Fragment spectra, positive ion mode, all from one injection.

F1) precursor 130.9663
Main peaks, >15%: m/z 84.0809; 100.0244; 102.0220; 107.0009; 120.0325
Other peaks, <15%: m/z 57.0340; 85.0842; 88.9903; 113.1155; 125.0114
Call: Likely iron adduct ion: FeC2H5NO2+. This scan alone may not settle the call. Confidence 0.95. RT 13 s.

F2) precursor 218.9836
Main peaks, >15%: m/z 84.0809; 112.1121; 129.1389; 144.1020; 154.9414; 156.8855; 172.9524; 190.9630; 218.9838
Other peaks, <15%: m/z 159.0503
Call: Likely inorganic or metal-containing ion. This scan alone may not settle the call. Confidence 0.72. RT 13 s.

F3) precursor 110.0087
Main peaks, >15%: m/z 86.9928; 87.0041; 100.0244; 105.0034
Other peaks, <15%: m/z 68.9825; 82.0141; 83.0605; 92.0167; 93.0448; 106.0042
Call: Likely magnesium adduct ion: MgC3H4NO2+. Confidence 0.88. RT 14 s.

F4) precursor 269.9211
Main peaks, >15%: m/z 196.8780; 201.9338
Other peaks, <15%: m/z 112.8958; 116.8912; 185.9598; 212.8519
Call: Likely inorganic or metal-containing ion. Confidence 0.80. RT 14 s.

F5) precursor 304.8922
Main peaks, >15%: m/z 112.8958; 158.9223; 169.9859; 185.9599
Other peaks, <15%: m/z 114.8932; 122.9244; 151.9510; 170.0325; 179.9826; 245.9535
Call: Likely inorganic or metal-containing ion. Confidence 0.80. RT 14 s.

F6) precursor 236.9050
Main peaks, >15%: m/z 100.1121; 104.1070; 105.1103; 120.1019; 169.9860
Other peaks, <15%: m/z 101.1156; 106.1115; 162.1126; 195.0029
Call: Unknown. RT 14 s.

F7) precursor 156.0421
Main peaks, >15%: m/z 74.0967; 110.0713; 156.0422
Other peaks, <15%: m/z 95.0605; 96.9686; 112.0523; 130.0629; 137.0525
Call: Likely inorganic or metal-containing ion. This scan alone may not settle the call. Confidence 0.78. RT 14 s.

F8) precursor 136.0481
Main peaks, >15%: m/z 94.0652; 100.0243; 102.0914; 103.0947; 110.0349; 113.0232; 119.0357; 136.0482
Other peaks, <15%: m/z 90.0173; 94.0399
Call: Tentative composition C4H7N3NaO+. Another ion of the same compound would help confirm this. RT 15 s.
